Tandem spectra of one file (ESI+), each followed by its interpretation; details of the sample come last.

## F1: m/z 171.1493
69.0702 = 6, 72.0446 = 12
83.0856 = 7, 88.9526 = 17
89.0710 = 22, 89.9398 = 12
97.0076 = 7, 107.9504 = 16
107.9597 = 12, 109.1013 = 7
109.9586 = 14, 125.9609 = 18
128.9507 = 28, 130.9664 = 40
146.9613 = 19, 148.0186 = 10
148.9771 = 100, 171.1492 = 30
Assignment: Ion formula probably C9H19N2O+. A better scan would help confirm this. Much of the strong signal is not assigned to this ion. Observed at 2.2 min.

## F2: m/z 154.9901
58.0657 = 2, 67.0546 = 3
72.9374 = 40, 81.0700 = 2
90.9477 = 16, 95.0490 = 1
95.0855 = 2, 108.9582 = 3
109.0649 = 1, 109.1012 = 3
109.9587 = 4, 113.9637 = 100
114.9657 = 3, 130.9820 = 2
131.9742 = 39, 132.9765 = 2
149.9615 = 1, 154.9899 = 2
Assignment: Reads as inorganic or metal-containing ion. (p = 0.80). Observed at 2.2 min.

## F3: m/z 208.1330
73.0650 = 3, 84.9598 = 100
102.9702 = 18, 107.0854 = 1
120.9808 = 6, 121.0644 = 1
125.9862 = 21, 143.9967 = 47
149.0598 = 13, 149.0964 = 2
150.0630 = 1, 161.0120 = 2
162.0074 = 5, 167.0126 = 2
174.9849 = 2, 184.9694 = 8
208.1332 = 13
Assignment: Ion formula probably C12H18NO2+. Much of the strong signal is not assigned to this ion. Observed at 2.2 min.

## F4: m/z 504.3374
73.0289 = 6 "C3H5O2+", 86.0964 = 13
87.0442 = 6 "C4H7O2+", 89.0598 = 100 "C4H9O2+"
102.0680 = 3, 129.1016 = 4
133.0859 = 68 "C6H13O3+", 134.0892 = 4
136.0758 = 3, 140.0685 = 12
177.1122 = 17 "C8H17O4+", 216.2233 = 4
284.7331 = 3, 393.9431 = 4
459.2750 = 23, 460.2191 = 4
460.2819 = 5, 504.3359 = 5 "precursor"
Assignment: Tentatively CCOCCOCCOCCOCCOCCOCCOCCOCCOCCOCCO (C22H46O11, [M+NH4]+). Likely class: Organooxygen compounds. (p = 0.61). Observed at 2.2 min.
Structure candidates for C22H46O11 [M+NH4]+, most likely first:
0.61 CCOCCOCCOCCOCCOCCOCCOCCOCCOCCOCCO
0.03 OCCOCCOCCOCCOCCCCOCCOCCOCCOCCOCCO
0.36 other

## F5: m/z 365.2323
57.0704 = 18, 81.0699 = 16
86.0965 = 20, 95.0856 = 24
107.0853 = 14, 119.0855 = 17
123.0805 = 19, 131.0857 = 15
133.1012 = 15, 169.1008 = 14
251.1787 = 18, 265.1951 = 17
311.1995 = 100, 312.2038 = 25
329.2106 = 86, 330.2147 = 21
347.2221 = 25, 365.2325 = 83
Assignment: Losses from the precursor: H2O to 347.2221, 2 H2O to 329.2106, 3 H2O to 311.1995. Small ions: 133.1012 C10H13+, 131.0857 C10H11+, 119.0855 C9H11+, 107.0853 C8H11+, 95.0856 C7H11+, 86.0965 C5H12N+, 81.0699 C6H9+, 57.0704 C4H9+. Possible markers: 86.0965 (leucine or isoleucine immonium). No confident formula. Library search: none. Observed at 2.3 min.

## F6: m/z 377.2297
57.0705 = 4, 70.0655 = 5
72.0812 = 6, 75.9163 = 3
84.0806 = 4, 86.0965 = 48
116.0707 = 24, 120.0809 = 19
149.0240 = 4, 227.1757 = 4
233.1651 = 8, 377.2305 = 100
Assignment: Ion C17H34N3O4S+, likely [M+H]+ of C17H33N3O4S; structure open. What was isolated is the M+1 isotope of that ion. (p = 0.82). Observed at 2.3 min.

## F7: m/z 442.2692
70.0656 = 19 "C4H8N+", 72.0812 = 53 "C4H10N+"
86.0966 = 23 "C5H12N+", 129.1017 = 5 "C6H13N2O+"
140.9487 = 5, 205.1336 = 9 "C12H17N2O+"
206.1179 = 100 "C12H16NO2+", 207.1220 = 8
214.7573 = 6, 220.1331 = 5 "C13H18NO2+"
442.2679 = 64 "precursor"
Assignment: Ion C25H36N3O4+, likely [M+H]+ of C25H35N3O4; structure open. Likely class: Phenols. (p = 0.81). Observed at 2.3 min.
Structure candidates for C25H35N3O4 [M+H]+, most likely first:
0.09 NCCCCN(CCCNC(=O)CCc1ccc(O)cc1)C(=O)CCc1ccc(O)cc1 (in silico)
0.05 O=C(CCc1ccc(O)cc1)NCCCCNCCCNC(=O)CCc1ccc(O)cc1 (in silico)
0.86 other

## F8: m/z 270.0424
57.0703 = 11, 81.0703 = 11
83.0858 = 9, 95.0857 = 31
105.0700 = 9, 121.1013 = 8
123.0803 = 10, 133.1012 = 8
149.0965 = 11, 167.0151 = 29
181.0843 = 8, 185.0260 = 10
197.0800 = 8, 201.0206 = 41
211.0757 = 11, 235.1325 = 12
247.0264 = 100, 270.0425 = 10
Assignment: Small ions: 105.0700 C8H9+, 95.0857 C7H11+, 81.0703 C6H9+, 57.0703 C4H9+. No confident formula. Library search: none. Observed at 2.3 min.

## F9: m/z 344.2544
55.0545 = 1, 70.0654 = 4
72.0811 = 42 "C4H10N+", 73.0844 = 1
86.0966 = 100 "C5H12N+", 87.0999 = 6
89.0596 = 1, 132.1021 = 2
163.0401 = 1, 163.0751 = 1
185.1648 = 81 "C10H21N2O+", 186.1683 = 8
199.1799 = 4 "C11H23N2O+", 213.1599 = 28 "C11H21N2O2+"
214.1633 = 4, 227.1766 = 1
245.1851 = 7 "C12H25N2O3+ (C5H9NO lost)"
Assignment: [M+H]+ of C17H33N3O4; a weak lead is Val-Leu-Ile, CCC(C)C(NC(=O)C(CC(C)C)NC(=O)C(N)C(C)C)C(=O)O or something close to it. (p = 0.52). Observed at 2.3 min.
Structure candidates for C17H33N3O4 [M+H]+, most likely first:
0.06 Val-Ile-Ile, CCC(C)C(NC(=O)C(NC(=O)C(N)C(C)C)C(C)CC)C(=O)O
0.04 Val-Ile-Leu, CCC(C)C(NC(=O)C(N)C(C)C)C(=O)NC(CC(C)C)C(=O)O
0.03 Val-Leu-Ile, CCC(C)C(NC(=O)C(CC(C)C)NC(=O)C(N)C(C)C)C(=O)O
0.87 other

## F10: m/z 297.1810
71.0496 = 2, 71.0858 = 3
81.0701 = 7 "C6H9+", 84.9598 = 5
90.9770 = 2, 99.0808 = 2
121.0400 = 8 "C6H5N2O+", 139.0502 = 100 "C6H7N2O2+"
140.0540 = 7, 141.1275 = 5 "C9H17O+"
158.9286 = 2, 176.9396 = 2
204.9330 = 5, 214.9187 = 2
232.9283 = 24, 250.9386 = 16
283.0302 = 2, 297.1808 = 73 "precursor"
Assignment: Ion formula probably C15H25N2O4+. This spectrum alone may not be enough to confirm it. (p = 0.54). Observed at 2.3 min.

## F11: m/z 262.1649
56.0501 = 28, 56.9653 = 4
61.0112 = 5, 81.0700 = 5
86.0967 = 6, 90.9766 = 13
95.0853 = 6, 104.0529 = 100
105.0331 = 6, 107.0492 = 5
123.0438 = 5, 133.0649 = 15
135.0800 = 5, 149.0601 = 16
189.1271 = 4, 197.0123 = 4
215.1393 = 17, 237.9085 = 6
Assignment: Ion formula C12H24NO5+; adduct and structure open. A better scan would help confirm this. Much of the strong signal is not assigned to this ion. Observed at 2.3 min.

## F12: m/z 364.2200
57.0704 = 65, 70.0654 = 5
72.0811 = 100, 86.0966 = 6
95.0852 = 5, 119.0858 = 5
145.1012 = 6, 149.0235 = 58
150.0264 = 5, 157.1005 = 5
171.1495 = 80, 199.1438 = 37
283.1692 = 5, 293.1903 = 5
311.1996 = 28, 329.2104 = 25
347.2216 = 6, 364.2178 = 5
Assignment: Small ions: 145.1012 C11H13+, 119.0858 C9H11+, 86.0966 C5H12N+, 72.0811 C4H10N+, 57.0704 C4H9+. No confident formula. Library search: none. Observed at 2.3 min.

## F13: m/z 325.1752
55.0548 = 2, 83.0857 = 5 "C6H11+"
126.0913 = 9 "C7H12NO+", 136.0757 = 10 "C8H10NO+"
164.0706 = 100 "C9H10NO2+", 165.0743 = 12
182.0812 = 79 "C9H12NO3+", 183.0846 = 9
221.0952 = 2, 265.0856 = 1
Assignment: Ion formula probably C16H25N2O5+. This spectrum alone may not be enough to confirm it. (p = 0.72). Observed at 2.3 min.

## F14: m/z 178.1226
55.9348 = 1, 58.0656 = 18 "C3H8N+"
59.0496 = 1, 59.0734 = 2
88.9685 = 1, 91.0542 = 9 "C7H7+ (C4H9NO lost)"
105.0333 = 1, 119.0491 = 40 "C8H7O+ (C3H9N lost)"
119.0855 = 1, 120.0525 = 4
128.9507 = 5, 132.0808 = 2 "C9H10N+ (C2H6O lost)"
135.9450 = 2, 146.9613 = 3
149.0234 = 3, 153.9559 = 2
155.9747 = 2, 178.1226 = 100 "precursor"
Assignment: [M]+ of C11H16NO; a weak lead is trimethyl(phenacyl)azanium, C[N+](C)(C)CC(=O)c1ccccc1 or something close to it. (p = 0.51). Observed at 2.3 min.
Structure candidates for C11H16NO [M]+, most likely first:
0.37 trimethyl(phenacyl)azanium, C[N+](C)(C)CC(=O)c1ccccc1
0.63 other

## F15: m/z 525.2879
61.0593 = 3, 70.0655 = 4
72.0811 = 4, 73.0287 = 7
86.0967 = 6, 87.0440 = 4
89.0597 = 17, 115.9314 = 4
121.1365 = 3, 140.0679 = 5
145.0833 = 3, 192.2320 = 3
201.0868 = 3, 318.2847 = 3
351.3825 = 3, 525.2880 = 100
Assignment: Small ions: 89.0597 C4H9O2+, 87.0440 C4H7O2+, 86.0967 C5H12N+, 73.0287 C3H5O2+, 72.0811 C4H10N+, 70.0655 C4H8N+. Possible markers: 89.0597 (polyethylene glycol unit), 86.0967 (leucine or isoleucine immonium), 70.0655 (proline immonium). No confident formula. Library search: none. Observed at 2.3 min.

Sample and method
Organism or sample type: Rattus norvegicus
Acquired on: Q Exactive
Material: feces
Title: ONR RatStudy
